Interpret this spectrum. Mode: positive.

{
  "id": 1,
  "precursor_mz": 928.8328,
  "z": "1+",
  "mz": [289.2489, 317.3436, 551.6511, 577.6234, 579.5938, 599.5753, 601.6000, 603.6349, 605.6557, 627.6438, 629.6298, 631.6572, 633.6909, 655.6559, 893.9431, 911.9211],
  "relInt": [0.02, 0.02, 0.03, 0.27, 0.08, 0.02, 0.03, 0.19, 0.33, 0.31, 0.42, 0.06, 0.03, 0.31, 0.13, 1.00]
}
Best ion formula, uncertain: C59H110NO6+. Retention time: 1708 s.

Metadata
Species: Homo sapiens
Mass spectrometer: LTQ Velos ETD
Study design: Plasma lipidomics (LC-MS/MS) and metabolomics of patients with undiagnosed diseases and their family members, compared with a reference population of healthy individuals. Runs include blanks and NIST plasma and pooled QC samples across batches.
Material: blood plasma
Method: LC-MS/MS lipidomics, positive mode
Clinical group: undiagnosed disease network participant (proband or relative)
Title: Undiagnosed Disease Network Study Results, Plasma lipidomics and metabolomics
